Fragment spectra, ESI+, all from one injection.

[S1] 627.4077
57.0704 0.07 (C4H9+); 59.0495 0.17 (C3H7O+); 69.0702 0.05 (C5H9+); 71.0858 0.12 (C5H11+); 73.0286 0.30 (C3H5O2+);
73.0650 0.07 (C4H9O+); 80.0546 0.07; 85.1012 0.07 (C6H13+); 87.0441 0.41 (C4H7O2+); 89.0597 1.00 (C4H9O2+);
102.0676 0.08; 103.0390 0.05 (C4H7O3+); 117.0913 0.05 (C6H13O2+); 124.0806 0.06; 131.0702 0.08 (C6H11O3+);
133.0859 0.54; 177.1122 0.15; 227.2006 0.37 (C14H27O2+); 309.2781 0.29 (C20H37O2+); 310.2810 0.11;
447.3486 0.08; 627.4092 0.42 (precursor)
ID: Tentatively Tween 80, CCCCCCCCC=CCCCCCCCC(=O)OCCOCC(OCCO)C1OCC(OCCO)C1OCCO or a related isomer (C32H60O10, [M+Na]+). Confidence 0.62. It comes off at 6.8 min.
Possible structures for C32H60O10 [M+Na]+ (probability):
- Tween 80, CCCCCCCCC=CCCCCCCCC(=O)OCCOCC(OCCO)C1OCC(OCCO)C1OCCO, p=62%
- CCCCCCCCC=CCCCCCCCC(=O)OCCOCC(OCCO)C1OC(OCCO)CC1OCCO, p=4%
- other, p=34%

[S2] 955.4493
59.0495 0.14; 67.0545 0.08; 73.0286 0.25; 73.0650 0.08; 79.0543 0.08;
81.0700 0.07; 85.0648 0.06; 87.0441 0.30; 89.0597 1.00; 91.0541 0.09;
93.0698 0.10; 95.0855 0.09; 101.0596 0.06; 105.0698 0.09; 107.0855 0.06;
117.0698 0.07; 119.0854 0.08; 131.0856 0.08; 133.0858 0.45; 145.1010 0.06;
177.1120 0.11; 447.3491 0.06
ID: Fragments with one fitting formula: 145.1010 C11H13+, 131.0856 C10H11+, 119.0854 C9H11+, 117.0698 C9H9+, 107.0855 C8H11+, 105.0698 C8H9+, 95.0855 C7H11+, 93.0698 C7H9+, 91.0541 C7H7+, 89.0597 C4H9O2+, 87.0441 C4H7O2+, 85.0648 C5H9O+, 81.0700 C6H9+, 79.0543 C6H7+, 73.0650 C4H9O+, 73.0286 C3H5O2+, 67.0545 C5H7+, 59.0495 C3H7O+. No formula scored well. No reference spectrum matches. It comes off at 6.7 min.

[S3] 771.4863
58.0417 0.03; 59.0495 0.13 (C3H7O+); 73.0286 0.26 (C3H5O2+); 73.0650 0.09 (C4H9O+); 80.0545 0.06;
85.0648 0.05 (C5H9O+); 87.0441 0.28 (C4H7O2+); 89.0597 1.00 (C4H9O2+); 90.0630 0.04; 101.0597 0.07 (C5H9O2+);
102.0675 0.08; 103.0753 0.05 (C5H11O2+); 117.0909 0.04 (C6H13O2+); 124.0806 0.05; 129.0909 0.04 (C7H13O2+);
131.0703 0.03; 133.0858 0.47; 147.1015 0.04; 177.1120 0.18; 221.1384 0.03;
447.3467 0.05; 771.4869 0.08 (precursor)
ID: Likely formula C39H72O13 ([M+Na]+, ion C39H72NaO13+). This scan alone may not settle the call. Confidence 0.89. It comes off at 6.7 min.
Possible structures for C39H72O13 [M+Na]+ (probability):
- CCCCCCC(C)(C)c1ccc(OCCOCCOCCOCCOCCOCCOCCOCCOCCOCCOCCOCCO)cc1, p=11%
- CCCCCCCCCc1ccc(OCCOCCOCCOCCOCCOCCOCCOCCOCCOCCOCCOCCO)cc1, p=9%
- other, p=80%

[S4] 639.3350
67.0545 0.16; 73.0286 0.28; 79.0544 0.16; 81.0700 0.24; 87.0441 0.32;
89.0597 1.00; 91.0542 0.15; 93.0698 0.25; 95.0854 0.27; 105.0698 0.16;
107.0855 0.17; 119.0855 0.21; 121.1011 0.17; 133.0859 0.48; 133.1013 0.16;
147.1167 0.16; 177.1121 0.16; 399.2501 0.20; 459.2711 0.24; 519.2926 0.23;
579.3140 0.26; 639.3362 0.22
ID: Neutral losses: C2H4O2 to 579.3140, C6H12O6 to 459.2711. Fragments with one fitting formula: 147.1167 C11H15+, 121.1011 C9H13+, 119.0855 C9H11+, 107.0855 C8H11+, 105.0698 C8H9+, 95.0854 C7H11+, 93.0698 C7H9+, 91.0542 C7H7+, 89.0597 C4H9O2+, 87.0441 C4H7O2+, 81.0700 C6H9+, 79.0544 C6H7+, 73.0286 C3H5O2+, 67.0545 C5H7+. Formula candidates: C31H52NaO12+ (score 0.20, explains 100%). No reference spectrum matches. It comes off at 6.7 min.

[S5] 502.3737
57.0703 0.19 (C4H9+); 71.0858 0.42 (C5H11+); 85.1012 0.26 (C6H13+); 87.0440 0.09 (C4H7O2+); 89.0597 1.00;
91.0541 0.02; 93.0698 0.06 (C7H9+); 121.0647 0.48 (C8H9O+); 133.0858 0.56; 135.0804 0.03;
147.0803 0.10 (C10H11O+); 149.0961 0.03; 165.0910 0.33 (C10H13O2+); 177.1122 0.13; 209.1172 0.10 (C12H17O3+);
247.2053 0.18 (C17H27O+); 271.1532 0.03; 291.2312 0.23; 335.2574 0.02; 359.2064 0.22 (C18H31O7+);
447.3461 0.04; 485.3471 0.08 (C27H49O7+)
ID: Tentatively CCCCCCCCCc1ccc(OCCOCCOCCOCCOCCOCCO)cc1 or a related isomer (C27H48O7, [M+NH4]+). Likely class: Benzene and substituted derivatives. Confidence 0.51. It comes off at 6.7 min.
Possible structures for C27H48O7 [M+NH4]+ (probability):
- CCCCCCC(C)(C)c1ccc(OCCOCCOCCOCCOCCOCCO)cc1, p=21%
- CCCCCCCCCc1ccc(OCCOCCOCCOCCOCCOCCO)cc1, p=14%
- other, p=65%

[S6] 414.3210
57.0703 0.23 (C4H9+); 71.0858 0.54 (C5H11+); 85.1012 0.33 (C6H13+); 87.0440 0.03; 89.0597 0.81;
91.0540 0.03; 93.0698 0.11 (C7H9+); 95.0491 0.03; 121.0647 0.96 (C8H9O+); 122.0680 0.03;
133.0858 0.37; 147.0804 0.08 (C10H11O+); 165.0910 0.58 (C10H13O2+); 177.1121 0.08; 183.1014 0.05 (C10H15O3+);
209.1171 0.13 (C12H17O3+); 227.1279 0.03; 247.2052 0.05; 271.1535 1.00 (C14H23O5+); 272.1569 0.06;
291.2311 0.05; 397.2948 0.05 (C23H41O5+)
ID: Tentatively nonoxynol 4, CCCCCCCCCc1ccc(OCCOCCOCCOCCO)cc1 or a related isomer (C23H40O5, [M+NH4]+). Confidence 0.51. It comes off at 6.8 min.
Possible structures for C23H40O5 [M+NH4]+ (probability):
- CCCCCCC(C)(C)c1ccc(OCCOCCOCCOCCO)cc1, p=30%
- nonoxynol 4, CCCCCCCCCc1ccc(OCCOCCOCCOCCO)cc1, p=19%
- other, p=51%

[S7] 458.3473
57.0703 0.22 (C4H9+); 71.0858 0.50 (C5H11+); 85.1012 0.33 (C6H13+); 87.0441 0.05 (C4H7O2+); 89.0597 1.00;
91.0541 0.03; 93.0698 0.09 (C7H9+); 121.0647 0.78 (C8H9O+); 133.0858 0.65; 147.0804 0.10 (C10H11O+);
149.0960 0.03; 165.0910 0.48 (C10H13O2+); 177.1122 0.10; 209.1172 0.18 (C12H17O3+); 227.1276 0.05 (C12H19O4+);
247.2054 0.15 (C17H27O+); 271.1540 0.03; 291.2312 0.16; 315.1798 0.65 (C16H27O6+); 316.1830 0.06;
441.3210 0.11 (C25H45O6+); 447.3472 0.04
ID: Tentatively CCCCCCCCCc1ccc(OCCOCCOCCOCCOCCO)cc1 or a related isomer (C25H44O6, [M+NH4]+). Likely class: Benzene and substituted derivatives. Confidence 0.51. It comes off at 6.7 min.
Possible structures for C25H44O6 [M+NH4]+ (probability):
- CCCCCCC(C)(C)c1ccc(OCCOCCOCCOCCOCCO)cc1, p=28%
- CCCCCCCCCc1ccc(OCCOCCOCCOCCOCCO)cc1, p=14%
- other, p=58%

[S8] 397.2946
57.0340 0.04; 57.0703 0.30 (C4H9+); 71.0857 0.57 (C5H11+); 75.0442 0.10 (C3H7O2+); 85.0284 0.11 (C4H5O2+);
85.1012 0.36 (C6H13+); 89.0597 0.77; 91.0540 0.03; 93.0698 0.16 (C7H9+); 98.9841 0.21;
121.0647 1.00 (C8H9O+); 122.0678 0.04; 133.0859 0.32; 147.0804 0.07 (C10H11O+); 155.0104 0.28;
165.0910 0.48 (C10H13O2+); 177.1122 0.06; 183.1013 0.05 (C10H15O3+); 209.1169 0.11 (C12H17O3+); 247.2047 0.07 (C17H27O+);
271.1535 0.45 (C14H23O5+); 291.2315 0.05 (C19H31O2+)
ID: Tentatively nonoxynol 4, CCCCCCCCCc1ccc(OCCOCCOCCOCCO)cc1 or a related isomer (C23H40O5, [M+H]+). Confidence 0.51. It comes off at 6.8 min.
Possible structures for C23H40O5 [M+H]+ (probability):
- CCCCCCC(C)(C)c1ccc(OCCOCCOCCOCCO)cc1, p=17%
- nonoxynol 4, CCCCCCCCCc1ccc(OCCOCCOCCOCCO)cc1, p=15%
- other, p=68%

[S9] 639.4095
57.0703 0.06 (C4H9+); 67.0545 0.06 (C5H7+); 73.0286 0.14 (C3H5O2+); 81.0699 0.09 (C6H9+); 87.0440 0.14 (C4H7O2+);
89.0597 0.58; 91.0541 0.06 (C7H7+); 93.0698 0.09 (C7H9+); 95.0854 0.10 (C7H11+); 105.0698 0.06 (C8H9+);
107.0854 0.06 (C8H11+); 119.0855 0.08 (C9H11+); 121.1010 0.06 (C9H13+); 133.0858 0.27; 133.1007 0.06;
147.1169 0.06 (C11H15+); 177.1120 0.09; 399.2502 0.08; 459.2712 0.08; 519.2915 0.07;
579.3132 0.09; 639.4125 1.00 (precursor)
ID: Tentative composition C35H59O10+. This scan alone may not settle the call. Confidence 0.82. It comes off at 6.7 min.

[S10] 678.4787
57.0703 0.11 (C4H9+); 59.0495 0.04; 71.0857 0.25 (C5H11+); 73.0286 0.11 (C3H5O2+); 73.0650 0.03;
80.0545 0.03; 85.1012 0.16 (C6H13+); 87.0440 0.24 (C4H7O2+); 89.0596 1.00 (C4H9O2+); 90.0629 0.03;
102.0675 0.03; 121.0647 0.12 (C8H9O+); 131.0702 0.06 (C6H11O3+); 133.0858 0.53; 147.0803 0.08 (C10H11O+);
149.0960 0.04; 165.0909 0.06 (C10H13O2+); 175.0964 0.03; 177.1121 0.12; 247.2053 0.13 (C17H27O+);
291.2311 0.14 (C19H31O2+); 447.3466 0.03
ID: Tentatively CCCCCCCCCc1ccc(OCCOCCOCCOCCOCCOCCOCCOCCOCCOCCO)cc1 or a related isomer (C35H64O11, [M+NH4]+). Confidence 0.52. It comes off at 6.7 min.
Possible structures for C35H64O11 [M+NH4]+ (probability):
- CCCCCCCCCc1ccc(OCCOCCOCCOCCOCCOCCOCCOCCOCCOCCO)cc1, p=17%
- CCCCCCC(C)(C)c1ccc(OCCOCCOCCOCCOCCOCCOCCOCCOCCOCCO)cc1, p=14%
- CC(C)CC(C)CC(C)c1ccc(OCCOCCOCCOCCOCCOCCOCCOCCOCCOCCO)cc1, p=6%
- other, p=63%

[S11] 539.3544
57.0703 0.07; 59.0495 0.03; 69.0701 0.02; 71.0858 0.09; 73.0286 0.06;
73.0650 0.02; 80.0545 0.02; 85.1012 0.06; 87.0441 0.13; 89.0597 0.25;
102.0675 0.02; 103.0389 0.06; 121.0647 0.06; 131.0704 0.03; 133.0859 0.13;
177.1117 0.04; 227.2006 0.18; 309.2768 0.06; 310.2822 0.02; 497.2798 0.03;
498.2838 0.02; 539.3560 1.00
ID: Fragments with one fitting formula: 131.0704 C6H11O3+, 103.0389 C4H7O3+, 89.0597 C4H9O2+, 87.0441 C4H7O2+, 85.1012 C6H13+, 73.0650 C4H9O+, 73.0286 C3H5O2+, 71.0858 C5H11+, 69.0701 C5H9+, 59.0495 C3H7O+, 57.0703 C4H9+. Formula candidates: C30H51O8+ (score 0.11, explains 82%). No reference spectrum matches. It comes off at 6.8 min.

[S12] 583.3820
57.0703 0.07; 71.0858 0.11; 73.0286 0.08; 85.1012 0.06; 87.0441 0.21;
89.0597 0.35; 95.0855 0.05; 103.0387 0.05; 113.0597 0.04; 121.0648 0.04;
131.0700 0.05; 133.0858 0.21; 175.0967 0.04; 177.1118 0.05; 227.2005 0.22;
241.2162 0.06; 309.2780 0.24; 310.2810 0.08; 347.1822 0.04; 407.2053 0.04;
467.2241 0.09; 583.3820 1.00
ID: Fragments with one fitting formula: 121.0648 C8H9O+, 113.0597 C6H9O2+, 103.0387 C4H7O3+, 95.0855 C7H11+, 89.0597 C4H9O2+, 87.0441 C4H7O2+, 85.1012 C6H13+, 73.0286 C3H5O2+, 71.0858 C5H11+, 57.0703 C4H9+. Formula candidates: C32H55O9+ (score 0.36, explains 84%). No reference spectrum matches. It comes off at 6.8 min.

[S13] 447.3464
57.0703 0.26 (C4H9+); 67.0546 0.15 (C5H7+); 69.0337 0.13 (C4H5O+); 69.0701 0.18 (C5H9+); 71.0858 0.15 (C5H11+);
81.0700 0.27 (C6H9+); 89.0597 0.33; 93.0695 0.24 (C7H9+); 95.0855 0.37 (C7H11+); 99.0802 0.14 (C6H11O+);
107.0850 0.20 (C8H11+); 109.1013 0.24 (C8H13+); 121.1009 0.15 (C9H13+); 123.1167 0.17 (C9H15+); 133.0855 0.17;
135.1165 0.15 (C10H15+); 169.1217 0.22 (C10H17O2+); 181.1582 0.29 (C12H21O+); 227.2003 0.12 (C14H27O2+); 309.2776 0.37 (C20H37O2+);
323.2573 1.00 (C20H35O3+); 324.2613 0.54
ID: Tentative composition C28H47O4+. Confidence 0.80. It comes off at 6.7 min.
Possible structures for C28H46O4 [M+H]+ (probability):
- CCC=CCC=CCC=CCC=CCCC(=O)OC(CCCCC)CCCCCC(=O)O, p=8%
- CCCCCC=CCC=CCC=CCC=CCCCC(=O)OC(CCCCC)CC(=O)O, p=7%
- other, p=85%

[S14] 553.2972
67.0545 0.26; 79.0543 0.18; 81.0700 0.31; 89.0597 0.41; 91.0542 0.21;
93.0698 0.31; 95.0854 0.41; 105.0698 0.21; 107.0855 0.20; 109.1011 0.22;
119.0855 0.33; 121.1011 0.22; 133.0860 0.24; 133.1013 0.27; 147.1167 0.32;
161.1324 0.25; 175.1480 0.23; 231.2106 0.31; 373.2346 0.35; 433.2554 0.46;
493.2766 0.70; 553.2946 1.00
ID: Neutral losses: C2H4O2 to 493.2766, C6H12O6 to 373.2346. Fragments with one fitting formula: 161.1324 C12H17+, 147.1167 C11H15+, 121.1011 C9H13+, 119.0855 C9H11+, 109.1011 C8H13+, 107.0855 C8H11+, 105.0698 C8H9+, 95.0854 C7H11+, 93.0698 C7H9+, 91.0542 C7H7+, 89.0597 C4H9O2+, 81.0700 C6H9+, 79.0543 C6H7+, 67.0545 C5H7+. Formula candidates: C27H46NaO10+ (score 0.23, explains 100%). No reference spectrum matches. It comes off at 6.8 min.

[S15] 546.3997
57.0703 0.17 (C4H9+); 71.0857 0.37 (C5H11+); 85.1012 0.23 (C6H13+); 87.0440 0.12 (C4H7O2+); 89.0596 1.00;
93.0698 0.04 (C7H9+); 121.0647 0.34 (C8H9O+); 131.0702 0.03; 133.0858 0.58; 135.0803 0.03;
147.0803 0.11 (C10H11O+); 149.0960 0.04; 165.0909 0.20 (C10H13O2+); 177.1121 0.14; 191.1066 0.03;
209.1171 0.08 (C12H17O3+); 247.2053 0.19 (C17H27O+); 291.2310 0.21 (C19H31O2+); 335.2574 0.04; 403.2325 0.08 (C20H35O8+);
447.3468 0.03; 529.3729 0.05 (C29H53O8+)
ID: Tentatively CCCCCCCCCc1ccc(OCCOCCOCCOCCOCCOCCOCCO)cc1 or a related isomer (C29H52O8, [M+NH4]+). Likely class: Benzene and substituted derivatives. Confidence 0.52. It comes off at 6.7 min.
Possible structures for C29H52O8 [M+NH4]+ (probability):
- CCCCCCCCCc1ccc(OCCOCCOCCOCCOCCOCCOCCO)cc1, p=22%
- CCCCCCC(C)(C)c1ccc(OCCOCCOCCOCCOCCOCCOCCO)cc1, p=18%
- other, p=60%

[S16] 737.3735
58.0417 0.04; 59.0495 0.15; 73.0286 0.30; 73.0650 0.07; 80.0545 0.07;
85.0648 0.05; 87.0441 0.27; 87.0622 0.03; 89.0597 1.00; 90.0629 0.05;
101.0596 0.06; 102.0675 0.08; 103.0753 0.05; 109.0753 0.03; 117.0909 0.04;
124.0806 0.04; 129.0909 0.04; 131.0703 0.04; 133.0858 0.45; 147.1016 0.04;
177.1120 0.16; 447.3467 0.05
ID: Formula candidates: C38H57O14+ (score 0.61, explains 90%). The first would be C38H56O14 as [M+H]+. Under C38H57O14+: fragments: 447.3467 C28H47O4+, 147.1016 C7H15O3+, 117.0909 C6H13O2+, 103.0753 C5H11O2+, 101.0596 C5H9O2+, 89.0597 C4H9O2+, 87.0441 C4H7O2+, 85.0648 C5H9O+, 73.0650 C4H9O+, 73.0286 C3H5O2+, 59.0495 C3H7O+. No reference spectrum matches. It comes off at 6.8 min.

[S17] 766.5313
57.0703 0.07 (C4H9+); 59.0495 0.08 (C3H7O+); 71.0858 0.14 (C5H11+); 73.0286 0.14 (C3H5O2+); 73.0650 0.05 (C4H9O+);
80.0545 0.04; 85.1012 0.10 (C6H13+); 87.0441 0.28 (C4H7O2+); 89.0597 1.00 (C4H9O2+); 90.0629 0.03;
101.0596 0.03; 102.0675 0.04; 117.0909 0.03; 121.0647 0.07 (C8H9O+); 131.0702 0.06 (C6H11O3+);
133.0858 0.52; 147.0804 0.04 (C10H11O+); 165.0910 0.03; 177.1120 0.14; 247.2053 0.07 (C17H27O+);
291.2311 0.09 (C19H31O2+); 447.3468 0.04
ID: Tentatively CCCCCCCCCc1ccc(OCCOCCOCCOCCOCCOCCOCCOCCOCCOCCOCCOCCO)cc1 (C39H72O13, [M+NH4]+). Confidence 0.51. It comes off at 6.7 min.
Possible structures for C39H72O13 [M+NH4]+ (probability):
- CCCCCCCCCc1ccc(OCCOCCOCCOCCOCCOCCOCCOCCOCCOCCOCCOCCO)cc1, p=51%
- other, p=49%

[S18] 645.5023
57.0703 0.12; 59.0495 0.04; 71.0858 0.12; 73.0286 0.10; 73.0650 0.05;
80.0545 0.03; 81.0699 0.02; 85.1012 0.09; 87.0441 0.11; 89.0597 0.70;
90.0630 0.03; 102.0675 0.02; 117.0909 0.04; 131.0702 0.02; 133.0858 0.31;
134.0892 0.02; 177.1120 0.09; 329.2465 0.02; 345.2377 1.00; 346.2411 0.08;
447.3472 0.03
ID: Fragments with one fitting formula: 89.0597 C4H9O2+, 87.0441 C4H7O2+, 85.1012 C6H13+, 73.0650 C4H9O+, 73.0286 C3H5O2+, 71.0858 C5H11+, 57.0703 C4H9+. Formula candidates: C35H69N2O8+ (score 0.24, explains 89%). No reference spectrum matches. It comes off at 6.8 min.

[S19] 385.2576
55.0547 0.08 (C4H7+); 57.0703 0.13 (C4H9+); 67.0545 0.34 (C5H7+); 69.0338 0.07 (C4H5O+); 69.0701 0.14 (C5H9+);
71.0858 0.10 (C5H11+); 79.0543 0.28 (C6H7+); 81.0700 0.46 (C6H9+); 83.0856 0.12 (C6H11+); 93.0698 0.46 (C7H9+);
95.0855 0.50 (C7H11+); 97.1012 0.06 (C7H13+); 107.0855 0.40 (C8H11+); 109.1011 0.36 (C8H13+); 121.1011 0.48 (C9H13+);
123.1168 0.22 (C9H15+); 135.1167 0.50 (C10H15+); 149.1325 0.48 (C11H17+); 163.1481 0.19 (C12H19+); 205.1950 0.47 (C15H25+);
265.2160 0.05 (C17H29O2+); 385.2560 1.00 (precursor)
ID: Likely formula C21H36O6 ([M+H]+, ion C21H37O6+). Confidence 0.85. It comes off at 6.7 min.

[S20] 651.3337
57.0703 0.06 (C4H9+); 58.0417 0.06; 59.0495 0.13 (C3H7O+); 71.0857 0.12 (C5H11+); 73.0286 0.36 (C3H5O2+);
73.0650 0.07 (C4H9O+); 80.0545 0.09; 85.1012 0.07 (C6H13+); 87.0440 0.28 (C4H7O2+); 87.0622 0.05;
89.0597 1.00 (C4H9O2+); 90.0630 0.04; 101.0597 0.05 (C5H9O2+); 102.0675 0.08; 103.0752 0.04 (C5H11O2+);
124.0806 0.04; 131.0701 0.04 (C6H11O3+); 133.0858 0.45; 177.1121 0.11; 325.2738 0.06 (C20H37O3+);
447.3468 0.06 (C28H47O4+); 651.3362 0.06 (precursor)
ID: Tentative composition C34H51O12+. Confidence 0.51. It comes off at 6.8 min.

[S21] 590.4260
57.0703 0.15 (C4H9+); 71.0857 0.34 (C5H11+); 85.1012 0.21 (C6H13+); 87.0440 0.15 (C4H7O2+); 89.0596 1.00;
93.0698 0.03; 121.0646 0.25 (C8H9O+); 131.0702 0.04 (C6H11O3+); 133.0858 0.60; 135.0803 0.03;
147.0803 0.11 (C10H11O+); 149.0960 0.04 (C10H13O+); 163.1115 0.03; 165.0909 0.17 (C10H13O2+); 177.1120 0.13;
191.1063 0.03; 209.1170 0.05 (C12H17O3+); 247.2052 0.20 (C17H27O+); 291.2310 0.25 (C19H31O2+); 335.2579 0.04;
447.2582 0.03; 573.3995 0.03
ID: Tentatively CCCCCCCCCc1ccc(OCCOCCOCCOCCOCCOCCOCCOCCO)cc1 or a related isomer (C31H56O9, [M+NH4]+). Likely class: Phenol ethers. Confidence 0.52. It comes off at 6.7 min.
Possible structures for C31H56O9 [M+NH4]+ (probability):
- CCCCCCCCCc1ccc(OCCOCCOCCOCCOCCOCCOCCOCCO)cc1, p=30%
- CCCCCCC(C)(C)c1ccc(OCCOCCOCCOCCOCCOCCOCCOCCO)cc1, p=20%
- other, p=50%

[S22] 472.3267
57.0703 0.26 (C4H9+); 71.0858 0.49 (C5H11+); 81.0700 0.16 (C6H9+); 85.1012 0.31 (C6H13+); 87.0441 0.75 (C4H7O2+);
89.0597 0.36; 93.0698 0.18 (C7H9+); 95.0854 0.17 (C7H11+); 103.0389 1.00 (C4H7O3+); 119.0855 0.20 (C9H11+);
121.0647 0.50 (C8H9O+); 131.0702 0.15 (C6H11O3+); 135.0803 0.38 (C9H11O+); 147.1168 0.14 (C11H15+); 149.0961 0.19 (C10H13O+);
165.0910 0.24 (C10H13O2+); 177.0909 0.21 (C11H13O2+); 179.1065 0.16 (C11H15O2+); 197.1170 0.50 (C11H17O3+); 231.2106 0.18 (C17H27+);
265.1431 0.16; 329.1590 0.27 (C16H25O7+)
ID: Tentative composition C25H46NO7+. Confidence 0.54. It comes off at 6.8 min.
Possible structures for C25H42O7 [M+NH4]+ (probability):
- CCCCCCCCCc1ccc(OCCOCCOCCOCCOCC(=O)O)cc1, p=22%
- other, p=78%

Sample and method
Organism or sample type: Homo sapiens
Instrument: Q Exactive
Study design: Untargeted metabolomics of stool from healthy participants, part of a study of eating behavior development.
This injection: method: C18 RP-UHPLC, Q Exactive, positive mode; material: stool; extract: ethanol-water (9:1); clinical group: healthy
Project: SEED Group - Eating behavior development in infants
